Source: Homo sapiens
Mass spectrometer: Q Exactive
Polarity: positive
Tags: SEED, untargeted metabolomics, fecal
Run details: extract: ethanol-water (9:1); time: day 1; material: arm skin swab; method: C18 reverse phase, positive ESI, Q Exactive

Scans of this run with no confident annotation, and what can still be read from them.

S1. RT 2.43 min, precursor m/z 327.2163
**≤ 15 %** 81.0701 [C6H9+] / 117.0911 [C6H13O2+] / 123.0805 [C8H11O+]
**15–50 %** 71.0496 [C4H7O+] / 93.0700 [C7H9+] / 99.0442 [C5H7O2+] / 107.0857 [C8H11+] / 109.0649 [C7H9O+] / 125.0962 [C8H13O+]
**> 50 %** 59.0497 [C3H7O+]
-> C18H31O5+; most likely C18H30O5 as [M+H]+. No structure assigned. Confidence 0.84.

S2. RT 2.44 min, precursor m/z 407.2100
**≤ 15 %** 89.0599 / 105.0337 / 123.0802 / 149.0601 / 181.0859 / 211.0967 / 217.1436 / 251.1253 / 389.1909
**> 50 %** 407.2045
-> Fragments with one fitting formula: 89.0599 C4H9O2+. Possible markers: 89.0599 (polyethylene glycol unit).

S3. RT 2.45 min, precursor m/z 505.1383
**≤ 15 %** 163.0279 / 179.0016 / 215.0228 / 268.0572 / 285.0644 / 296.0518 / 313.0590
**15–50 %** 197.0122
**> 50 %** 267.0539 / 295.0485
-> Tentative formulas, best first: C22H25N4O8S+, score 0.11.

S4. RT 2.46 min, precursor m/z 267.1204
**≤ 15 %** 99.0442 [C5H7O2+] / 105.0337 [C7H5O+] / 121.1012 [C9H13+] / 189.1276 / 191.1065 [C12H15O2+] / 209.1176 [C12H17O3+] / 231.1384 / 238.0863 / 249.1485
**> 50 %** 267.1204 [C12H20NaO5+ precursor]
-> Tentative composition C12H20NaO5+. Confidence 0.56.

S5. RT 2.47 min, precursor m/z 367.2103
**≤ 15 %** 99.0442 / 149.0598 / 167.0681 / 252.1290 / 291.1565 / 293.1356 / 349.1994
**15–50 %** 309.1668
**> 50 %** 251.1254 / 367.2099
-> Reads as magnesium adduct ion (MgC16H36O5Cl+). Confidence 0.67.

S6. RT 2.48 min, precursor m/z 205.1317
**≤ 15 %** 56.9653 / 105.0337 [C7H5O+] / 143.0546 / 145.0651 / 145.1012 / 160.0572 / 163.0281 / 179.1240
**> 50 %** 178.1205 [C9H17NNaO+] / 205.1317 [C10H18N2NaO+ precursor]
-> The ion is C10H18N2NaO+. This scan alone may not settle the call. Confidence 0.92.

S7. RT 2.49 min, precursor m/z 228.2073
**15–50 %** 97.1013 [C7H13+] / 105.0336 [C7H5O+] / 107.0856 [C8H11+] / 109.1013 [C8H13+] / 125.0963 [C8H13O+] / 151.1120 / 156.1386 [C9H18NO+] / 183.1495 [C10H19N2O+]
**> 50 %** 72.0811 [C4H10N+] / 149.0600
-> Tentative composition C12H26N3O+. This scan alone may not settle the call. Confidence 0.90.

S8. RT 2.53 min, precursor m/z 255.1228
**≤ 15 %** 121.0285 / 150.0632
**15–50 %** 105.0336 [C7H5O+ benzoyl]
**> 50 %** 149.0598 [C9H9O2+ from *CCOC(=O)c1ccccc1]
-> [M+H]+ of C13H18O5, probably 2-[2-(2-hydroxyethoxy)ethoxy]ethyl benzoate, O=C(OCCOCCOCCO)c1ccccc1. Likely class: Benzene and substituted derivatives. Confidence 0.79.
Possible structures for C13H18O5 [M+H]+ (probability): 2-[2-(2-hydroxyethoxy)ethoxy]ethyl benzoate, O=C(OCCOCCOCCO)c1ccccc1 (0.79); other (0.21)

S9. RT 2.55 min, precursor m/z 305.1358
**≤ 15 %** 81.0702 [C6H9+] / 95.0856 [C7H11+] / 99.0442 [C5H7O2+] / 107.0857 [C8H11+] / 109.1013 [C8H13+] / 123.1169 [C9H15+] / 165.1278 [C11H17O+] / 197.0121 / 283.0493
**> 50 %** 305.1350 [C15H22NaO5+ precursor]
-> C15H22NaO5+; most likely C15H22O5 as [M+Na]+. No structure assigned. Confidence 0.73.
Possible structures for C15H22O5 [M+Na]+ (probability): artemisinin, CC1CCC2C(C)C(=O)OC3OC4(C)CCC1C32OO4 (0.13); Scirpentriol, CC1=CC2OC3C(O)C(O)C(C)(C2(CO)CC1)C31CO1 (0.04); other (0.83)

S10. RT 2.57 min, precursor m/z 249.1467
**≤ 15 %** 81.0700 [C6H9+] / 105.0698 [C8H9+] / 107.0855 [C8H11+] / 124.0871 / 161.0963 [C11H13O+] / 177.0870 / 231.1384 / 232.1332
**15–50 %** 129.0523 [C4H10NaO3+]
**> 50 %** 249.1464 [C13H22NaO3+ precursor]
-> C13H22NaO3+; most likely C13H22O3 as [M+Na]+. No structure assigned. This scan alone may not settle the call. Confidence 0.72.

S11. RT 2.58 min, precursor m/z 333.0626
**≤ 15 %** 105.0337 [C7H5O+] / 109.0649 [C7H9O+] / 125.0963 [C8H13O+] / 150.0633 / 167.0707 [C9H11O3+] / 183.1019 / 269.1745 / 279.1956
**15–50 %** 149.0600 [C9H9O2+]
**> 50 %** 333.0628 [C12H14N4NaO4S+ precursor]
-> [M+Na]+ of C12H14N4O4S; a weak lead is Sulfadimethoxine, COc1cc(NS(=O)(=O)c2ccc(N)cc2)nc(OC)n1 or something close to it. Another ion of the same compound would help confirm this. Confidence 0.60.

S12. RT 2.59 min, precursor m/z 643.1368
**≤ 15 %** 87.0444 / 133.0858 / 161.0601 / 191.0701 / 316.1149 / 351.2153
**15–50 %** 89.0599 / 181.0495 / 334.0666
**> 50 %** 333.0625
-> Fragments with one fitting formula: 89.0599 C4H9O2+, 87.0444 C4H7O2+. Possible markers: 89.0599 (polyethylene glycol unit).

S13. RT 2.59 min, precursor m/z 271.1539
**15–50 %** 81.0702 [C6H9+] / 107.0857 [C8H11+] / 109.1013 [C8H13+] / 139.0755 [C8H11O2+] / 149.0600 [C9H9O2+] / 151.1119 [C10H15O+] / 271.1538 [C14H23O5+ precursor]
**> 50 %** 127.0755 [C7H11O2+] / 133.1013 [C10H13+] / 237.1488
-> Tentative composition C14H23O5+. This scan alone may not settle the call. Confidence 0.72.

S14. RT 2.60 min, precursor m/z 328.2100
**15–50 %** 107.0856 [C8H11+] / 125.0962 [C8H13O+]
**> 50 %** 59.0497 [C3H7O+] / 81.0701 [C6H9+] / 95.0856 [C7H11+] / 99.0442 [C5H7O2+] / 123.0806 [C8H11O+] / 221.1176 / 265.1433 [C15H21O4+] / 291.1953
-> Tentative composition C17H30NO5+. This scan alone may not settle the call. Confidence 0.78.

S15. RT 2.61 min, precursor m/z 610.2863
**≤ 15 %** 69.0339 [C4H5O+] / 87.0443 [C4H7O2+] / 97.0286 [C5H5O2+]
**15–50 %** 115.0391 [C5H7O3+] / 133.0497 [C5H9O4+] / 211.0756 [C14H11O2+] / 282.1568 / 305.1533 [C21H21O2+] / 347.1648
**> 50 %** 281.1534 [C19H21O2+]
-> [M+NH4]+ of C30H40O12; a weak lead is Aceroside III, OCC1(O)COC(OCC2OC(OC3CCCCc4ccc(O)c(c4)Oc4ccc(cc4)CC3)C(O)C(O)C2O)C1O or something close to it. Confidence 0.52.
Possible structures for C30H40O12 [M+NH4]+ (probability): Aceroside III, OCC1(O)COC(OCC2OC(OC3CCCCc4ccc(O)c(c4)Oc4ccc(cc4)CC3)C(O)C(O)C2O)C1O (0.34); OCC1(O)COC(OCC2OC(OC3CCCCc4ccc(O)c(c4)Oc4cccc(c4)CC3)C(O)C(O)C2O)C1O (0.13); other (0.53)
